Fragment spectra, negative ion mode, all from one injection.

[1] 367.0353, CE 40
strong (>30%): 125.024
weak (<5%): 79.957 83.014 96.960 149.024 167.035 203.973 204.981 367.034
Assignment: Likely formula C12H16O11S ([M-H]-, ion C12H15O11S-). This scan alone may not settle the call. (p = 0.88).
Annotated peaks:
- 367.034 precursor
- 125.024 C6H5O3-

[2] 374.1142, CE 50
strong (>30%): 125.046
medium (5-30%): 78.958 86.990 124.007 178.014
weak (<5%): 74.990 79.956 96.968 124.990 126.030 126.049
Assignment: [M-H]- of C13H21N5O6S; best candidate, uncertain: NC(=O)c1ncn(C2OC(CSCCC(N)C(=O)O)C(O)C2O)c1N. (p = 0.58).
Possible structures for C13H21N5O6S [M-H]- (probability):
- NC(=O)c1ncn(C2OC(CSCCC(N)C(=O)O)C(O)C2O)c1N: 58%
- something else: 42%
Annotated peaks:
- 124.007 C2H6NO3S-

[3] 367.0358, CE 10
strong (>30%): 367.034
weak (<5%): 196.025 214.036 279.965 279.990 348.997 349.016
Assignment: The ion is C12H15O11S-. This scan alone may not settle the call.

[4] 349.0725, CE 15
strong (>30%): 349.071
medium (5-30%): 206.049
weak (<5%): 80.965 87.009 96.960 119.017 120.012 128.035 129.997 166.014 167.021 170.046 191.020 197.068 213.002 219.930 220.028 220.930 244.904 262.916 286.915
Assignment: Losses from the precursor: C5H7NO3 to 220.028. Low-mass fragments fit 128.035 C5H6NO3-, 87.009 C3H3O3-. Formula candidates: C12H17N2O8S- (71% of fragment height). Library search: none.

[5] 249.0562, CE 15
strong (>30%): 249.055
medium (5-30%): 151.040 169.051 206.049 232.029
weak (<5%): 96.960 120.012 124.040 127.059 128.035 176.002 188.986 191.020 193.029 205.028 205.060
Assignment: Best ion formula, uncertain: C8H13N2O5S-. This spectrum alone may not be enough to confirm it. (p = 0.72).
Possible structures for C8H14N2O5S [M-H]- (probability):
- CC(O)C(=O)NC(CS)C(=O)NCC(=O)O (in silico): 10%
- something else: 90%
Annotated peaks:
- 249.055 precursor
- 232.029 C8H10NO5S- (loss of NH3)
- 206.049 C7H12NO4S- (loss of HNCO)
- 205.028 C6H9N2O4S- (loss of C2H4O)
- 193.029 C5H9N2O4S- (loss of C3H4O)
- 188.986 C6H5O5S- (loss of C2H8N2)
- 176.002 C5H6NO4S- (loss of C3H7NO)
- 169.051 C8H9O4- (loss of H4N2OS)
- 151.040 C8H7O3- (loss of H6N2O2S)
- 120.012 C3H6NO2S-
- 96.960 HO4S-

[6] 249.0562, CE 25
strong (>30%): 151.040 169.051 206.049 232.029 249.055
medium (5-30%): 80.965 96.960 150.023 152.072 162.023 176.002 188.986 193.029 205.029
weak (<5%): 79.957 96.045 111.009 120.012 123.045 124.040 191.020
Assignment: Best ion formula, uncertain: C8H13N2O5S-. This spectrum alone may not be enough to confirm it. (p = 0.71).
Possible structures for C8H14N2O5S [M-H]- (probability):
- CC(O)C(=O)NC(CS)C(=O)NCC(=O)O (in silico): 10%
- something else: 90%
Annotated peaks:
- 249.055 precursor
- 232.029 C8H10NO5S- (loss of NH3)
- 206.049 C7H12NO4S- (loss of HNCO)
- 205.029 C6H9N2O4S- (loss of C2H4O)
- 193.029 C5H9N2O4S- (loss of C3H4O)
- 188.986 C6H5O5S- (loss of C2H8N2)
- 176.002 C5H6NO4S- (loss of C3H7NO)
- 169.051 C8H9O4- (loss of H4N2OS)
- 162.023 C5H8NO3S- (loss of C3H5NO2)
- 152.072 C8H10NO2- (loss of H3NO3S)
- 151.040 C8H7O3- (loss of H6N2O2S)
- 150.023 C4H8NO3S- (loss of C4H5NO2)
- 111.009 C5H3O3-
- 96.960 HO4S-
- 96.045 C5H6NO-
- 80.965 HO3S-

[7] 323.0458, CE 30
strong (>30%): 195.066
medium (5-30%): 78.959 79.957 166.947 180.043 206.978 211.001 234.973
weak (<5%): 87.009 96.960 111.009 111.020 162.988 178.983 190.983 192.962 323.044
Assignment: Formula candidates: C11H17O7P2- (88% of fragment height). If right, neutral C11H18O7P2, [M-H]-. If C11H17O7P2-: fragment formulas: 195.066 C10H11O4-, 78.959 O3P-. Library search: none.

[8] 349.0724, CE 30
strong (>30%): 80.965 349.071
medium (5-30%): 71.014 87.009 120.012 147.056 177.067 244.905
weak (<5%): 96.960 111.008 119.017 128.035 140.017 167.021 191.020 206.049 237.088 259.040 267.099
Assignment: Low-mass fragments fit 87.009 C3H3O3-, 71.014 C3H3O2-. Formula candidates: C12H17N2O8S- (93% of fragment height). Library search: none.

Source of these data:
Source given for the study: Homo sapiens
Dataset: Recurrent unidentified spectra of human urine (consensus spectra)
